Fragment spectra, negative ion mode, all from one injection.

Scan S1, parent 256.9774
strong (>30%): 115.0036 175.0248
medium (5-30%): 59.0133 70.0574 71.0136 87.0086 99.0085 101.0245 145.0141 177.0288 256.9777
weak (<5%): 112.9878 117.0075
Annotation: Small ions: 115.0036 C4H3O4-, 99.0085 C4H3O3-, 87.0086 C3H3O3-, 71.0136 C3H3O2-.

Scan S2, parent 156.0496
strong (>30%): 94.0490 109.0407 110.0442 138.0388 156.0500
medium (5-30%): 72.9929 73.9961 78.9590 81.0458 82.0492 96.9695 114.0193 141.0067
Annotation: Precursor loses H2O to 138.0388, CH2O2 to 110.0442.

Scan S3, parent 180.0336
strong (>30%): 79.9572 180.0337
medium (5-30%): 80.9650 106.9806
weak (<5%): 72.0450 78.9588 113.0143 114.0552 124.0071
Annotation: Reads as inorganic or metal-containing ion. Confidence 0.80.

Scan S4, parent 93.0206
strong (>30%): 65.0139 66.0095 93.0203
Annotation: Likely formula C3H2N4 ([M-H]-, ion C3HN4-).

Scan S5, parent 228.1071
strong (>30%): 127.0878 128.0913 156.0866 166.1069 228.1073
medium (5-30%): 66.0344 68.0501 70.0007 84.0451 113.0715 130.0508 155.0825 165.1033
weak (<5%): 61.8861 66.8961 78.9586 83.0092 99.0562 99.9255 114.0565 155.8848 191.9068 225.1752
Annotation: Small ions: 99.0562 C4H7N2O-, 84.0451 C4H6NO-, 68.0501 C4H6N-, 66.0344 C4H4N-.

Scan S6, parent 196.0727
strong (>30%): 110.0723 [C5H8N3- (loss of C3H2O3)] 154.0621 [C6H8N3O2- (loss of C2H2O)]
medium (5-30%): 59.0131 [C2H3O2-] 78.9588 114.9516 124.0072 134.0722 [C7H8N3- (loss of CH2O3)] 152.0023 152.9040 196.0726 [C8H10N3O3- precursor]
weak (<5%): 80.9648 81.0456 [C4H5N2-] 93.0456 98.0244 106.9805 152.0824
Annotation: [M-H]- of C8H11N3O3; best candidate, uncertain: N-Acetylhistidine, CC(=O)NC(Cc1cnc[nH]1)C(=O)O. Likely class: Carboxylic acids and derivatives. Confidence 0.60.
Chance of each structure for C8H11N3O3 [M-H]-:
- N-Acetylhistidine, CC(=O)NC(Cc1cnc[nH]1)C(=O)O 0.60
- 3-(1-acetylimidazol-2-yl)-2-aminopropanoic acid, CC(=O)n1ccnc1CC(N)C(=O)O 0.04
- 2-acetamido-3-(1H-imidazol-2-yl)propanoic acid, CC(=O)NC(Cc1ncc[nH]1)C(=O)O (in silico) 0.03
- not listed 0.33

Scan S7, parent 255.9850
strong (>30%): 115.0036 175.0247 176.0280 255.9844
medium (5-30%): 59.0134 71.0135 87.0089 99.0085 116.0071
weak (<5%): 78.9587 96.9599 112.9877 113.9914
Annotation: Precursor loses SO3 to 176.0280. Small ions: 115.0036 C4H3O4-, 99.0085 C4H3O3-, 87.0089 C3H3O3-, 71.0135 C3H3O2-, 59.0134 C2H3O2-.

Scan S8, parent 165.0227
strong (>30%): 72.9928 [C2HO3- (loss of C3H8OS)] 78.9589 79.9571 96.9695 101.0243 [C4H5O3- (loss of CH4OS)]
medium (5-30%): 68.0502 74.0007 149.9993 165.0225 [C5H9O4S- precursor]
weak (<5%): 63.9618 66.0344 77.9780
Annotation: Likely formula C5H10O4S ([M-H]-, ion C5H9O4S-). Confidence 0.93.
Chance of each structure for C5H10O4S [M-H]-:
- 2-hydroxy-4-methylsulfinylbutanoic acid, CS(=O)CCC(O)C(=O)O 0.26
- not listed 0.74

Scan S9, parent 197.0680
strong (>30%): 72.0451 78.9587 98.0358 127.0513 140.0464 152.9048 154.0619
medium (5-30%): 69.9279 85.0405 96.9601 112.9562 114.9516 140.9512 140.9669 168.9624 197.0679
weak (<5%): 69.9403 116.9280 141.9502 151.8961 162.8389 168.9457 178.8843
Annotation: Precursor loses HNCO to 154.0619. Small ions: 154.0619 C6H8N3O2-, 140.0464 C5H6N3O2-, 127.0513 C5H7N2O2-, 98.0358 C3H4N3O-, 85.0405 C3H5N2O-, 72.0451 C3H6NO-.

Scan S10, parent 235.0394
strong (>30%): 79.9572 80.9651 [HO3S-] 98.0246 [C4H4NO2-]
medium (5-30%): 58.9583 78.9587 87.9251 102.9485 106.9805 [C2H3O3S-]
weak (<5%): 142.8817 150.8696 192.1074
Annotation: Likely formula C7H12N2O5S ([M-H]-, ion C7H11N2O5S-). Confidence 0.89.

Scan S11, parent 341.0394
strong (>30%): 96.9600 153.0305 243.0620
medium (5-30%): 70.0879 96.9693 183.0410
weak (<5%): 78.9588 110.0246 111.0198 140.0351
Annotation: Precursor loses H3PO4 to 243.0620. Small ions: 153.0305 C6H5N2O3-.

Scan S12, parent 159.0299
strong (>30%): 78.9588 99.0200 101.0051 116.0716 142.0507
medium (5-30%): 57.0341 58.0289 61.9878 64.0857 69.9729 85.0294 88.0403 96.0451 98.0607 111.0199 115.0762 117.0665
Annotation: Tentative composition C6H7O5-. Much of the strong signal is not assigned to this ion.

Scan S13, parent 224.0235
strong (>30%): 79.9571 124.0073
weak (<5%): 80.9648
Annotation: Probably not a sample metabolite as such: calcium adduct ion, CaC8H10NO4-. Confidence 0.66.

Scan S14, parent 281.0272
strong (>30%): 64.9522 [HS2-] 74.0067 [C2H4NS-] 162.0228 [C5H8NO3S-]
medium (5-30%): 69.9408 71.9910 [C2H2NS-] 84.0451 [C4H6NO-] 86.0245 [C3H4NO2-] 116.0175 [C4H6NOS-] 120.0125 [C3H6NO2S-] 124.0068 [C2H6NO3S-] 128.0353 [C5H6NO3-] 151.9842 [C3H6NO2S2-]
weak (<5%): 52.8951 78.9588 79.9570 114.9514 142.0339 151.1811 214.9075 237.2986 281.0277 [C8H13N2O5S2- precursor]
Annotation: [M-H]- of C8H14N2O5S2; best candidate, uncertain: n-monoacetylcystine, CC(=O)NC(CSSCC(N)C(=O)O)C(=O)O. Likely class: Carboxylic acids and derivatives. Confidence 0.63.
Chance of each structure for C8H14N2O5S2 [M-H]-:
- n-monoacetylcystine, CC(=O)NC(CSSCC(N)C(=O)O)C(=O)O 0.63
- CC(=O)OC(=O)C(N)CSSCC(N)C(=O)O 0.04
- CC(=O)C(SSCC(N)C(=O)O)C(N)C(=O)O 0.04
- not listed 0.29

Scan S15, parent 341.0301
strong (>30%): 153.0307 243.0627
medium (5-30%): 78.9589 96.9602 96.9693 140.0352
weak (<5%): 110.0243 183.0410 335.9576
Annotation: Small ions: 153.0307 C6H5N2O3-, 140.0352 C6H6NO3-.

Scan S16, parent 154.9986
strong (>30%): 83.0137 [C4H3O2- (loss of C2O3)] 96.0089 111.0086 [C5H3O3- (loss of CO2)]
medium (5-30%): 58.0292 67.0186 [C4H3O- (loss of C2O4)] 70.0240 84.0451 113.0357 114.9514
weak (<5%): 69.9859 78.9587 81.9527 82.9605 96.9595 96.9694 98.9563
Annotation: Tentative composition C6H3O5-. This spectrum alone may not be enough to confirm it. Confidence 0.84.
Chance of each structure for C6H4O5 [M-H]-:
- 2,5-Furandicarboxylic acid, O=C(O)c1ccc(C(=O)O)o1 0.26
- 2-hydroxy-6-oxopyran-4-carboxylic acid, O=C(O)c1cc(O)oc(=O)c1 0.15
- 2,6-dioxo-3H-pyran-3-carboxylic acid, O=C1C=CC(C(=O)O)C(=O)O1 0.05
- 2-(2,5-dioxofuran-3-yl)acetic acid, O=C(O)CC1=CC(=O)OC1=O 0.05
- not listed 0.49

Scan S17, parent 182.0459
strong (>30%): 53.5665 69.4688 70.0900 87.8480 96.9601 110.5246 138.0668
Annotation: Tentative composition C8H8NO4-. Much of the strong signal is not assigned to this ion.

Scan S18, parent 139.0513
strong (>30%): 95.0615 [C5H7N2- (loss of CO2)]
medium (5-30%): 80.0377 [C4H4N2-•] 86.9450 94.9808 121.0410 [C6H5N2O- (loss of H2O)]
Annotation: [M-H]- of C6H8N2O2, probably imidazole propionate, O=C(O)CCc1c[nH]cn1. Likely class: Azoles. Confidence 0.82.
Chance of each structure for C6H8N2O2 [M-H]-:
- imidazole propionate, O=C(O)CCc1c[nH]cn1 0.82
- 2-(1,2-dihydropyrazin-2-yl)acetic acid, O=C(O)CC1C=NC=CN1 0.04
- not listed 0.14

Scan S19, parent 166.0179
strong (>30%): 79.9571 166.0178 [C4H8NO4S- precursor]
medium (5-30%): 80.9649 [HO3S- (loss of C4H7NO)] 102.0558 [C4H8NO2- (loss of O2S)] 106.9808 [C2H3O3S- (loss of C2H5NO)] 124.0072 [C2H6NO3S- taurine]
weak (<5%): 69.9750 [C2NS- (loss of C2H8O4)] 70.0017 100.0405 123.0119
Annotation: [M-H]- of C4H9NO4S, probably N-Acetyltaurine, CC(=O)NCCS(=O)(=O)O. Likely class: Organic sulfonic acids and derivatives. Confidence 0.74.
Chance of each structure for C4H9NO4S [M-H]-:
- N-Acetyltaurine, CC(=O)NCCS(=O)(=O)O 0.74
- not listed 0.26
